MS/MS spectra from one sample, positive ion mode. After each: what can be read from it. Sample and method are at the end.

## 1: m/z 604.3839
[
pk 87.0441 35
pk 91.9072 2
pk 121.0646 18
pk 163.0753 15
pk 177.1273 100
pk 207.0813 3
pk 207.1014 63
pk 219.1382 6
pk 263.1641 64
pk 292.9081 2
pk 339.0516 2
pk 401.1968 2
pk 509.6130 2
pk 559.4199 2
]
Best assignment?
[M+NH4]+ of C34H50O8, probably Cc1cc(CCC(=O)OCCOCCOCCOC(=O)CCc2cc(C)c(O)c(C(C)(C)C)c2)cc(C(C)(C)C)c1O. Estimated probability 0.84. Elutes at 12.5 min.
Chance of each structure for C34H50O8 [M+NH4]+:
  84% Cc1cc(CCC(=O)OCCOCCOCCOC(=O)CCc2cc(C)c(O)c(C(C)(C)C)c2)cc(C(C)(C)C)c1O
  16% none of these

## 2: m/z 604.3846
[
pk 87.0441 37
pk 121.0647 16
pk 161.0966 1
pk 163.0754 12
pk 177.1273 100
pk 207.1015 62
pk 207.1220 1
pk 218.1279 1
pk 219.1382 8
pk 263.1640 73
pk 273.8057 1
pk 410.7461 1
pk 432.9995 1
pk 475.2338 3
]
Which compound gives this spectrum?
[M+NH4]+ of C34H50O8, probably Cc1cc(CCC(=O)OCCOCCOCCOC(=O)CCc2cc(C)c(O)c(C(C)(C)C)c2)cc(C(C)(C)C)c1O. Likely class: Benzene and substituted derivatives. Estimated probability 0.85. Elutes at 12.9 min.
Chance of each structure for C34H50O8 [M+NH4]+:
  85% Cc1cc(CCC(=O)OCCOCCOCCOC(=O)CCc2cc(C)c(O)c(C(C)(C)C)c2)cc(C(C)(C)C)c1O
  15% none of these

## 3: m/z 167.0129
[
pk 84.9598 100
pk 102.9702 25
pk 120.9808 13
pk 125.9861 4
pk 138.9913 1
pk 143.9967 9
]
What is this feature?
Likely inorganic or metal-containing ion. Estimated probability 0.80. Elutes at 13.2 min.

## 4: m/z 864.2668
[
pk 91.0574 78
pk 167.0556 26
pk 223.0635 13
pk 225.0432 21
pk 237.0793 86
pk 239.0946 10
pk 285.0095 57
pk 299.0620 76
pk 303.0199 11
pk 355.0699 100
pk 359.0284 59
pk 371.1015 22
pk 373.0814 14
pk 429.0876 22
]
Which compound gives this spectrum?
Likely siloxane background ion. Estimated probability 0.95. Elutes at 12.8 min.

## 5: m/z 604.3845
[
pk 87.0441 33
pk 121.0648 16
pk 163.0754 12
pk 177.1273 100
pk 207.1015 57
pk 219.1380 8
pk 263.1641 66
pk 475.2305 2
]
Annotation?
[M+NH4]+ of C34H50O8, probably Cc1cc(CCC(=O)OCCOCCOCCOC(=O)CCc2cc(C)c(O)c(C(C)(C)C)c2)cc(C(C)(C)C)c1O. Likely class: Benzene and substituted derivatives. Estimated probability 0.85. Elutes at 13.0 min.
Chance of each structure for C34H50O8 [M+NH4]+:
  85% Cc1cc(CCC(=O)OCCOCCOCCOC(=O)CCc2cc(C)c(O)c(C(C)(C)C)c2)cc(C(C)(C)C)c1O
  15% none of these

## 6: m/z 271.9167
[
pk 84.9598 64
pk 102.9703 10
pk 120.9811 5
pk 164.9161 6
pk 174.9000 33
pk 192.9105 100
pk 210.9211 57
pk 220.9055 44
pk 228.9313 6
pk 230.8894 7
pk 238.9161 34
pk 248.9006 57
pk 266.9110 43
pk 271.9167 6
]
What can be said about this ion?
Likely inorganic or metal-containing ion. Estimated probability 0.80. Elutes at 13.2 min.

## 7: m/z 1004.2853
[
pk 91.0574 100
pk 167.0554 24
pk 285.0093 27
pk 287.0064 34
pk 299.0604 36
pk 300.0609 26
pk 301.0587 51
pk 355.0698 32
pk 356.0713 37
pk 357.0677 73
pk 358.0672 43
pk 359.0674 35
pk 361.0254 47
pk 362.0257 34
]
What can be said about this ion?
No formula scored well. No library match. Elutes at 12.5 min.

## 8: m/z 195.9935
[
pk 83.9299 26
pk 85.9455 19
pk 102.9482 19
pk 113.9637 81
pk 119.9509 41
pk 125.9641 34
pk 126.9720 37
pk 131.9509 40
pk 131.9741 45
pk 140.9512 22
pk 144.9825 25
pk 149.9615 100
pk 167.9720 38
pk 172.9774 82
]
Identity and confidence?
Likely inorganic or metal-containing ion. Estimated probability 0.80. Elutes at 13.2 min.

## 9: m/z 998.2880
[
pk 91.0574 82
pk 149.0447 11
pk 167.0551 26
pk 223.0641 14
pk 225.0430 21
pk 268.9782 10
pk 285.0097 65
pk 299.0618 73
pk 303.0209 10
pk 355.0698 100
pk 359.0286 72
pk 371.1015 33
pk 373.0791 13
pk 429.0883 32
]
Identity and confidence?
Likely siloxane background ion. Estimated probability 0.95. Elutes at 12.3 min.

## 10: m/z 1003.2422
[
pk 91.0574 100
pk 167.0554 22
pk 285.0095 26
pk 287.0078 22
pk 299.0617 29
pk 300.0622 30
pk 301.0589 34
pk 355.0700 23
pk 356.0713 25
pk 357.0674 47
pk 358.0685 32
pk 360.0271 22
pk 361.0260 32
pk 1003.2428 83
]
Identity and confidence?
Likely siloxane background ion. This scan alone may not settle the call. Estimated probability 0.93. Elutes at 12.4 min.

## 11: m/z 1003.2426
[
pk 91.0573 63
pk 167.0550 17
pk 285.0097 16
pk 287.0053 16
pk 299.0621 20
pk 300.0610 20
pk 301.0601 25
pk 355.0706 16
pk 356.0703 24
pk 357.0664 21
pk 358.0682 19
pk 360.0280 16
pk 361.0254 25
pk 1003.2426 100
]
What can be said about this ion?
Likely siloxane background ion. This scan alone may not settle the call. Estimated probability 0.91. Elutes at 12.6 min.

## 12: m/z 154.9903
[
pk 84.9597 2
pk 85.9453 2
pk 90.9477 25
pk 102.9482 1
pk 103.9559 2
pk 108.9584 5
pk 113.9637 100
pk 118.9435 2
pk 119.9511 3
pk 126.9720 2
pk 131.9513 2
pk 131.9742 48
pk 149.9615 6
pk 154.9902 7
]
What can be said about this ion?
Likely inorganic or metal-containing ion. Estimated probability 0.80. Elutes at 13.2 min.

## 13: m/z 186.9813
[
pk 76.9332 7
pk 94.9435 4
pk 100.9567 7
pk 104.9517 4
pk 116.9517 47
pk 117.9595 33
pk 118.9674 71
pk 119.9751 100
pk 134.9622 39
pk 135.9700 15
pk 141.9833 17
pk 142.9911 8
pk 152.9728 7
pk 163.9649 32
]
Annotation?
Likely inorganic or metal-containing ion. Estimated probability 0.80. Elutes at 13.1 min.

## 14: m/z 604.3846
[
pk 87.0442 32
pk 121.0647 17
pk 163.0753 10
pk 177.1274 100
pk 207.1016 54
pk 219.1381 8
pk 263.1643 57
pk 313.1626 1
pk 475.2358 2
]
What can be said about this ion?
[M+NH4]+ of C34H50O8, probably Cc1cc(CCC(=O)OCCOCCOCCOC(=O)CCc2cc(C)c(O)c(C(C)(C)C)c2)cc(C(C)(C)C)c1O. Estimated probability 0.85. Elutes at 12.8 min.
Chance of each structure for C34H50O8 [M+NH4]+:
  85% Cc1cc(CCC(=O)OCCOCCOCCOC(=O)CCc2cc(C)c(O)c(C(C)(C)C)c2)cc(C(C)(C)C)c1O
  15% none of these

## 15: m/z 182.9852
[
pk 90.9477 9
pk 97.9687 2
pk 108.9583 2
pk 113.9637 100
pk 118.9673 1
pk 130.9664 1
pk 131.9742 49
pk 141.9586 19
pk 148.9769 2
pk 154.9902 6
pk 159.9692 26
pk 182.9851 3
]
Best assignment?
Likely inorganic or metal-containing ion. Estimated probability 0.80. Elutes at 13.2 min.

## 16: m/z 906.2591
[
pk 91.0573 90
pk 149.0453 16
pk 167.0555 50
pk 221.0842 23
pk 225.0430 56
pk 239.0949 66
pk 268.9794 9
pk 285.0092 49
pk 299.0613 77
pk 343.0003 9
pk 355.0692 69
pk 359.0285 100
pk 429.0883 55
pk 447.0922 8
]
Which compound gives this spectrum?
Likely siloxane background ion. Estimated probability 0.95. Elutes at 12.6 min.

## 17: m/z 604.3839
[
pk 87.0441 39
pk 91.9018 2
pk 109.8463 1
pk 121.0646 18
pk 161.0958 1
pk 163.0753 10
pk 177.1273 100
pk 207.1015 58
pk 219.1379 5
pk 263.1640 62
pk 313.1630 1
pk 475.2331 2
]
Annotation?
Assigned ions: 263.1640 C16H23O3+, 207.1015 C12H15O3+, 177.1273 C12H17O+. [M+NH4]+ of C34H50O8, probably Cc1cc(CCC(=O)OCCOCCOCCOC(=O)CCc2cc(C)c(O)c(C(C)(C)C)c2)cc(C(C)(C)C)c1O. Likely class: Benzene and substituted derivatives. Estimated probability 0.85. Elutes at 12.4 min.
Chance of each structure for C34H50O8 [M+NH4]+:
  85% Cc1cc(CCC(=O)OCCOCCOCCOC(=O)CCc2cc(C)c(O)c(C(C)(C)C)c2)cc(C(C)(C)C)c1O
  15% none of these

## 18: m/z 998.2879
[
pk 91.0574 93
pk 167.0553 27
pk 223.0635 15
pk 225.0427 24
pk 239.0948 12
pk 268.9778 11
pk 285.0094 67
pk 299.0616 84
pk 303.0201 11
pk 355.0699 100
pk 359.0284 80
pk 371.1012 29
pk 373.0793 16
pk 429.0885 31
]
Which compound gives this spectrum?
Likely siloxane background ion. Estimated probability 0.95. Elutes at 12.6 min.

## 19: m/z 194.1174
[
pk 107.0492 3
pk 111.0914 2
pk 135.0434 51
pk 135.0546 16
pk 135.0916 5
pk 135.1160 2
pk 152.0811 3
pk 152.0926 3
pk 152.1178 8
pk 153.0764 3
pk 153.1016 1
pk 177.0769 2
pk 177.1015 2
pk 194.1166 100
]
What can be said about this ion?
Losses from the precursor: C3H9N to 135.0434. Tentative composition C11H16NO2+. Estimated probability 0.86. Elutes at 12.4 min.
Chance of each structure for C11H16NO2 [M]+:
  26% (4-carboxyphenyl)methyl-trimethylazanium, C[N+](C)(C)Cc1ccc(C(=O)O)cc1
  74% none of these

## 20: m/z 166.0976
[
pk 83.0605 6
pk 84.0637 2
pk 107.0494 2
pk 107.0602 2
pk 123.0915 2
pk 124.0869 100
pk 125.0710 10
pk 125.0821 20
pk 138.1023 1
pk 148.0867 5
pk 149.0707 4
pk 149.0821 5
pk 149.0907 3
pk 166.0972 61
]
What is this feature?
Losses from the precursor: C2H2O to 124.0869. C8H12N3O+; most likely C8H11N3O as [M+H]+. No structure assigned. Estimated probability 0.89. Elutes at 12.4 min.
Chance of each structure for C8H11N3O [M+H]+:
  9% N-(2,5-dimethylpyrimidin-4-yl)acetamide, CC(=O)Nc1nc(C)ncc1C (in silico)
  4% CC(=O)Nc1cnc(C)nc1C (in silico)
  4% CC(=O)Nc1nc(C)cnc1C (in silico)
  83% none of these

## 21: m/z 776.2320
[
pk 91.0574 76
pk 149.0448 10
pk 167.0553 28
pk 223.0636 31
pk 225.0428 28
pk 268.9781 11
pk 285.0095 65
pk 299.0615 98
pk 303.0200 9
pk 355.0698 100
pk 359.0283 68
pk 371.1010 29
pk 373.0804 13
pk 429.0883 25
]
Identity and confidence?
Likely siloxane background ion. Estimated probability 0.95. Elutes at 12.7 min.

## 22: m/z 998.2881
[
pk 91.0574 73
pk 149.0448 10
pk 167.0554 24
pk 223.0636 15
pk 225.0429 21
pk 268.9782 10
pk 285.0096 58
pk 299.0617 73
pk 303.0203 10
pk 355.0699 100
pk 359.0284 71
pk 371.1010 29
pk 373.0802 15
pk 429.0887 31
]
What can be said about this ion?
Likely siloxane background ion. Estimated probability 0.95. Elutes at 12.4 min.

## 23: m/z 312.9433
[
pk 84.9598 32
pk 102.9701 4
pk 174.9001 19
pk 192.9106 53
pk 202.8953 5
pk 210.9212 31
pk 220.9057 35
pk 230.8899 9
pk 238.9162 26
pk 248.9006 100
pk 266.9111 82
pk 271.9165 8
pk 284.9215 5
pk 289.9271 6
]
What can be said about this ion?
Likely inorganic or metal-containing ion. Estimated probability 0.80. Elutes at 13.2 min.

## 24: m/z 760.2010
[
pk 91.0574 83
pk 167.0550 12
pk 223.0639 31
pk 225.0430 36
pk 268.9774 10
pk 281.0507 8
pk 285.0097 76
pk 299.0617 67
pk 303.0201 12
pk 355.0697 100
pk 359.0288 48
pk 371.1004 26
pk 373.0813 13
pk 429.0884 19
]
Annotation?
Likely siloxane background ion. Estimated probability 0.95. Elutes at 12.7 min.

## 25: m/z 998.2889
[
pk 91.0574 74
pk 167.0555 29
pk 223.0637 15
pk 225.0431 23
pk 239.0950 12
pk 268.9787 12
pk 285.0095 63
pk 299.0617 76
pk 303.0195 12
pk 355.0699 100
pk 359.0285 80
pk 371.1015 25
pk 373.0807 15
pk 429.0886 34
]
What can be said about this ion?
Likely siloxane background ion. Estimated probability 0.95. Elutes at 12.6 min.

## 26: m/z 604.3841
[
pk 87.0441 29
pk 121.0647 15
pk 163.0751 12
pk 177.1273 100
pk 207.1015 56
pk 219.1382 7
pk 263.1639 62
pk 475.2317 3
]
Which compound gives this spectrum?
[M+NH4]+ of C34H50O8, probably Cc1cc(CCC(=O)OCCOCCOCCOC(=O)CCc2cc(C)c(O)c(C(C)(C)C)c2)cc(C(C)(C)C)c1O. Likely class: Benzene and substituted derivatives. Estimated probability 0.85. Elutes at 12.6 min.
Chance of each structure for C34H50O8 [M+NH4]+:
  85% Cc1cc(CCC(=O)OCCOCCOCCOC(=O)CCc2cc(C)c(O)c(C(C)(C)C)c2)cc(C(C)(C)C)c1O
  15% none of these

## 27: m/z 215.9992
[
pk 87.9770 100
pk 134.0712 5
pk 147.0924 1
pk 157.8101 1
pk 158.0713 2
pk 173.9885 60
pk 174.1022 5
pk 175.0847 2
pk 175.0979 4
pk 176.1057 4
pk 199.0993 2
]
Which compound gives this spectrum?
Losses from the precursor: C2H2O to 173.9885. No formula scored well. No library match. Elutes at 12.4 min.

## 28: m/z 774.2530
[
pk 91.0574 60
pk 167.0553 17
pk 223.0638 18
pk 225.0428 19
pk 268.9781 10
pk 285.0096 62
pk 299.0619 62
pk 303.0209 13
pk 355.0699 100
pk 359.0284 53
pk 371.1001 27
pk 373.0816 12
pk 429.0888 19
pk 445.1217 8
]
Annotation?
Likely siloxane background ion. Estimated probability 0.95. Elutes at 12.8 min.

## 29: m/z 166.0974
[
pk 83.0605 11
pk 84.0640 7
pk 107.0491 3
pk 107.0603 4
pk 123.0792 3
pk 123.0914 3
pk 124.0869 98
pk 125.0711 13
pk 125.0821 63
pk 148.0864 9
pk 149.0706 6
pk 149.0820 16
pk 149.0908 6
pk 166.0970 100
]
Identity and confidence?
Losses from the precursor: C2H2O to 124.0869. Fragments: 149.0706 C8H9N2O+, 148.0864 C8H10N3+, 125.0711 C6H9N2O+, 124.0869 C6H10N3+, 107.0603 C6H7N2+, 83.0605 C4H7N2+. C8H12N3O+; most likely C8H11N3O as [M+H]+. No structure assigned. Estimated probability 0.88. Elutes at 12.5 min.
Chance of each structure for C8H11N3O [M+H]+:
  9% N-(2,5-dimethylpyrimidin-4-yl)acetamide, CC(=O)Nc1nc(C)ncc1C (in silico)
  4% CC(=O)Nc1cnc(C)nc1C (in silico)
  4% CC(=O)Nc1nc(C)cnc1C (in silico)
  83% none of these

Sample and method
Acquired on: Q Exactive
This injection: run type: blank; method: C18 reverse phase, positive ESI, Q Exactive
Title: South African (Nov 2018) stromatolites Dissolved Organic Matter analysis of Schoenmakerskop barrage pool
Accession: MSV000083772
